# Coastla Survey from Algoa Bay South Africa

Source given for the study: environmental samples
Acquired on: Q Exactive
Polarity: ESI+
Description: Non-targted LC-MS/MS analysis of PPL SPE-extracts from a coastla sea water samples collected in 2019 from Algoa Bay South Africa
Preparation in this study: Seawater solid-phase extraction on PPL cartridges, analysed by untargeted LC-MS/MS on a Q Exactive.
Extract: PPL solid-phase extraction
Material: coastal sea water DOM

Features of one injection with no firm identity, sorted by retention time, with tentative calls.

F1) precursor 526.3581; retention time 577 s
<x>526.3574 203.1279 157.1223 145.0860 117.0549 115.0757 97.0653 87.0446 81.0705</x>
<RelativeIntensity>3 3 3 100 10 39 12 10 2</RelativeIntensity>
<annotation>"C25H52NO10+ (precursor)" "" "" "C7H13O3+" "C5H9O3+" "C6H11O2+" "C6H9O+" "C4H7O2+" ""</annotation>
ID: Likely formula C25H48O10 ([M+NH4]+, ion C25H52NO10+). Confidence 0.77.

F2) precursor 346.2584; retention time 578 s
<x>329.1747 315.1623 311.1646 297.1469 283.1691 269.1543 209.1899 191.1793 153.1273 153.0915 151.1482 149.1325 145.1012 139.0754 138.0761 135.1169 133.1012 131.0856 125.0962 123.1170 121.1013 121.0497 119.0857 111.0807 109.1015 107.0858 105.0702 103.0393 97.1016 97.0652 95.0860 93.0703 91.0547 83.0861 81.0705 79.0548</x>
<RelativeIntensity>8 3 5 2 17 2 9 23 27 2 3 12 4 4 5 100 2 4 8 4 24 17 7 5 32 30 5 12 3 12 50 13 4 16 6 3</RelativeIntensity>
<annotation>"" "" "" "" "" "" "C14H25O+" "" "C10H17O+" "" "" "C11H17+" "" "" "" "C10H15+" "" "C10H11+" "C8H13O+" "C9H15+" "C9H13+" "C4H9O4+" "C9H11+" "C7H11O+" "C8H13+" "C8H11+" "C8H9+" "C4H7O3+" "" "C6H9O+" "C7H11+" "C7H9+" "" "C6H11+" "C6H9+" ""</annotation>
ID: Likely formula C18H32O5 ([M+NH4]+, ion C18H36NO5+). Confidence 0.73.

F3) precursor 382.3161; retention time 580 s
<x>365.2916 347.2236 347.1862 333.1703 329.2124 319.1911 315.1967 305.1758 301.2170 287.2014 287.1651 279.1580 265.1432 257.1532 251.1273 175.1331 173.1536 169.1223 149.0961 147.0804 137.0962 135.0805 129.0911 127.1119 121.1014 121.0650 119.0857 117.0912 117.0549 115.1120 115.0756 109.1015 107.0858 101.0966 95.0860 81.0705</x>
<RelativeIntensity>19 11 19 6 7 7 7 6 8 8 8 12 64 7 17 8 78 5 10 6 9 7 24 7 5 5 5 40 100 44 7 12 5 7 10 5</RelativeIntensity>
<annotation>"" "" "" "" "" "" "" "" "" "" "" "" "" "" "" "C9H19O3+" "C10H21O2+" "C10H17O2+" "C10H13O+" "C10H11O+" "C9H13O+" "C9H11O+" "C7H13O2+" "C8H15O+" "C9H13+" "C8H9O+" "C9H11+" "C6H13O2+" "C5H9O3+" "C7H15O+" "C6H11O2+" "C8H13+" "C8H11+" "C6H13O+" "C7H11+" "C6H9+"</annotation>
ID: Likely formula C19H40O6 ([M+NH4]+, ion C19H44NO6+). Class: Organooxygen compounds. Confidence 0.78.

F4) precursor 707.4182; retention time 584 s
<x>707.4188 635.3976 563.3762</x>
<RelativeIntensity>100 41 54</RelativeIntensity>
<annotation>"C33H64NaO14+ (precursor)" "C30H60NaO12+ loss of C3H4O2" "C27H56NaO10+"</annotation>
ID: Likely formula C33H64O14 ([M+Na]+, ion C33H64NaO14+). Another ion of the same compound would help confirm this. Confidence 0.71.

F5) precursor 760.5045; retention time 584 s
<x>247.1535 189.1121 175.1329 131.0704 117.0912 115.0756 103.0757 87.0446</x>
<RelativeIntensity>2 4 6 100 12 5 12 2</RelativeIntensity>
<annotation>"" "C9H17O4+" "C9H19O3+" "C6H11O3+" "C6H13O2+" "C6H11O2+" "C5H11O2+" ""</annotation>
ID: Likely formula C36H70O15 ([M+NH4]+, ion C36H74NO15+). Confidence 0.82.

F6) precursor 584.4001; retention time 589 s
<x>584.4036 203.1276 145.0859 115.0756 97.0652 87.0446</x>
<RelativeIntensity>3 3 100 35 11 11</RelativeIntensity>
<annotation>"C28H58NO11+ (precursor)" "" "C7H13O3+" "C6H11O2+" "C6H9O+" "C4H7O2+"</annotation>
ID: Ion formula probably C28H58NO11+. Confidence 0.51.

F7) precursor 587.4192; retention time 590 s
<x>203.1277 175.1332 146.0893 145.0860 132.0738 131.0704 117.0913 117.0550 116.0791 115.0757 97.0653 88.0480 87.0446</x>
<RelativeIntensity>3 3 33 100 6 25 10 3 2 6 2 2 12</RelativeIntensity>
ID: Ion formula probably C28H60NO11+. What was isolated is the M+1 isotope of that ion. Confidence 0.62.

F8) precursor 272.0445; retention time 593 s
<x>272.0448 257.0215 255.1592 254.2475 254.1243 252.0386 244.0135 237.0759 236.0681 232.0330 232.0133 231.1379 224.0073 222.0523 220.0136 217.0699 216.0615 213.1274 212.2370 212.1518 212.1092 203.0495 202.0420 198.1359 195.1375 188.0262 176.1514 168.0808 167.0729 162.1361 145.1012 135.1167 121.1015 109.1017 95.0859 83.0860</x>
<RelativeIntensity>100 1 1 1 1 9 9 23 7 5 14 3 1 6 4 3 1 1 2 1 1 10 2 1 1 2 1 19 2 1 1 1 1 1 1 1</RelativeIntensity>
<annotation>"C13H10ClF3N+ (precursor)" "" "" "" "" "C13H9ClF2N+ loss of HF" "C11H6ClF3N+ loss of C2H4" "C13H10F3N+•" "C13H9F3N+ loss of HCl" "" "C10H6ClF3N+ loss of C3H4" "" "C11H5ClF2N+ loss of C2H5F" "C12H7F3N+ loss of CH3Cl" "C9H6ClF3N+ loss of C4H4" "" "" "" "" "" "" "C12H10ClN+•" "C12H9ClN+ loss of CHF3" "" "" "C11H7ClN+ loss of C2H3F3" "" "C12H10N+" "" "" "" "" "" "" "" ""</annotation>
ID: Likely formula C13H9ClF3N ([M+H]+, ion C13H10ClF3N+). Confidence 0.87.

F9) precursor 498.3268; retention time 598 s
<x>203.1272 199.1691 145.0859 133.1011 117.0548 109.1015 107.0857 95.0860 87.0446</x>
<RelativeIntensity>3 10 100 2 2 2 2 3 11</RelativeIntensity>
<annotation>"" "C12H23O2+" "C7H13O3+" "" "" "" "" "" "C4H7O2+"</annotation>
ID: Likely formula C23H44O10 ([M+NH4]+, ion C23H48NO10+). Confidence 0.81.

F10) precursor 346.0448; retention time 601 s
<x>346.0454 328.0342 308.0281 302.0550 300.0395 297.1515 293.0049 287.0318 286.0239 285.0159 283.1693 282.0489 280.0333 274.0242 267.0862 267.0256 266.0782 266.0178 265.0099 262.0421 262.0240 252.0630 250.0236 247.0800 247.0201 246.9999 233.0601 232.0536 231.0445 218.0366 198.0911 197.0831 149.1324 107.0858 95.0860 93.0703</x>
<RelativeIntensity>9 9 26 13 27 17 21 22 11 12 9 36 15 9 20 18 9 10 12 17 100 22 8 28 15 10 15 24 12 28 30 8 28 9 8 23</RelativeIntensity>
<annotation>"C15H12ClF3NO3+ (precursor)" "C15H10ClF3NO2+ loss of H2O" "C15H9ClF2NO2+ loss of H3FO" "C14H12ClF3NO+ loss of CO2" "C14H10ClF3NO+ loss of CH2O2" "" "" "C13H9ClF3NO+•" "C13H8ClF3NO+ loss of C2H4O2" "C13H7ClF3NO+•" "" "C14H11ClF2NO+ loss of CHFO2" "C14H9ClF2NO+ loss of CH3FO2" "C12H8ClF3NO+ loss of C3H4O2" "C14H12F3NO+•" "" "C14H11F3NO+ loss of CHClO2" "C13H7ClF2NO+ loss of C2H5FO2" "C13H6ClF2NO+•" "" "" "C13H9F3NO+ loss of C2H3ClO2" "" "C14H11F2NO+•" "" "" "" "" "" "C12H9ClNO+" "C13H12NO+" "" "" "" "C7H11+" ""</annotation>
ID: Tentatively COc1cc(Cl)cc2c1NC(=O)OC2(C#CC1CC1)C(F)(F)F or a related isomer (C15H11ClF3NO3, [M+H]+). Confidence 0.50.

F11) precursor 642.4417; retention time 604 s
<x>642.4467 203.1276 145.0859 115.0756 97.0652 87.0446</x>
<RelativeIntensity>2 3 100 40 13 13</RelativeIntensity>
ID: Ranked ion formulas (unconfirmed): C31H64NO12+, score 0.64. The first would be C31H60O12 as [M+NH4]+. If C31H64NO12+: peaks explained: 145.0859 C7H13O3+, 115.0756 C6H11O2+, 97.0652 C6H9O+, 87.0446 C4H7O2+. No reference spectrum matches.

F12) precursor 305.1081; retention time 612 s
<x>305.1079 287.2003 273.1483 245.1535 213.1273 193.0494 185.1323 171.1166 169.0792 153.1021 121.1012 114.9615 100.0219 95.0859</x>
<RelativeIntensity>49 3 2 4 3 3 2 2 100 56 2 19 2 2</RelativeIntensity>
<annotation>"C12H22N2O3PS+ (precursor)" "" "" "" "" "" "" "" "C8H13N2S+" "" "" "H4O3PS+" "" ""</annotation>
ID: Likely diazinon, CCOP(=S)(OCC)Oc1cc(C)nc(C(C)C)n1 (C12H21N2O3PS, [M+H]+). Class: Carboxylic acids and derivatives. Confidence 0.90.
Candidates for C12H21N2O3PS [M+H]+, with the chance of each: diazinon, CCOP(=S)(OCC)Oc1cc(C)nc(C(C)C)n1, p=0.90; not listed, p=0.10

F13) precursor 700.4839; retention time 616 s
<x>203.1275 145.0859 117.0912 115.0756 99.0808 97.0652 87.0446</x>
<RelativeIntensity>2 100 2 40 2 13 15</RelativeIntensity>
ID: Ranked ion formulas (unconfirmed): C34H70NO13+, score 0.72. The first would be C34H66O13 as [M+NH4]+. If C34H70NO13+: fragments: 145.0859 C7H13O3+, 115.0756 C6H11O2+, 97.0652 C6H9O+, 87.0446 C4H7O2+. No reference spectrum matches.

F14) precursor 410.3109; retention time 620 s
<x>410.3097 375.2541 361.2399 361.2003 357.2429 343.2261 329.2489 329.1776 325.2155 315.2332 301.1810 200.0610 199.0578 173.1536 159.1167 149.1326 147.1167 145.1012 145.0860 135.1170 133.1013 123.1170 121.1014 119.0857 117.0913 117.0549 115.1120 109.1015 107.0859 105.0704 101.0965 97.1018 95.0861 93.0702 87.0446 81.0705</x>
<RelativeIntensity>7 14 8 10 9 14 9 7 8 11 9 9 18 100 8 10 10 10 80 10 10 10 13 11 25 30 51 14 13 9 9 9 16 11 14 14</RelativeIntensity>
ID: Ranked ion formulas (unconfirmed): C20H44NO7+, score 0.64. The first would be C20H40O7 as [M+NH4]+. If C20H44NO7+: fragment formulas: 173.1536 C10H21O2+, 159.1167 C12H15+, 149.1326 C11H17+, 147.1167 C11H15+, 145.1012 C11H13+, 145.0860 C7H13O3+, 135.1170 C10H15+, 133.1013 C10H13+, 123.1170 C9H15+, 121.1014 C9H13+, 119.0857 C9H11+, 117.0913 C6H13O2+, 117.0549 C5H9O3+, 115.1120 C7H15O+, 109.1015 C8H13+, 107.0859 C8H11+, 105.0704 C8H9+, 101.0965 C6H13O+, 97.1018 C7H13+, 95.0861 C7H11+, 93.0702 C7H9+, 87.0446 C4H7O2+, 81.0705 C6H9+. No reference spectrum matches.

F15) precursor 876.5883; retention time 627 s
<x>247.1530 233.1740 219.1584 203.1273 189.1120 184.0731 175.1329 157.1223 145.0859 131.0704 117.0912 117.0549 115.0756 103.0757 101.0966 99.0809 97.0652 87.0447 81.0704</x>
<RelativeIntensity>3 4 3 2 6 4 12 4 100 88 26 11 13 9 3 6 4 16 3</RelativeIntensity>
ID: Low-mass fragments fit 145.0859 C7H13O3+, 131.0704 C6H11O3+, 117.0912 C6H13O2+, 117.0549 C5H9O3+, 115.0756 C6H11O2+, 103.0757 C5H11O2+, 99.0809 C6H11O+. Formula: undetermined. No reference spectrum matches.

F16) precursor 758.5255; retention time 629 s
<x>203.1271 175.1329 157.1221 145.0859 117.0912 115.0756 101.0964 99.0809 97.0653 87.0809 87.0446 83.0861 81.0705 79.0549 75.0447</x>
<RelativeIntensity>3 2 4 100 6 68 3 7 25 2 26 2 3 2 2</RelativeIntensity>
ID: Ranked ion formulas (unconfirmed): C37H76NO14+, score 0.64. The first would be C37H72O14 as [M+NH4]+. If C37H76NO14+: peaks explained: 145.0859 C7H13O3+, 117.0912 C6H13O2+, 115.0756 C6H11O2+, 99.0809 C6H11O+, 97.0653 C6H9O+, 87.0446 C4H7O2+. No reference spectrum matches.
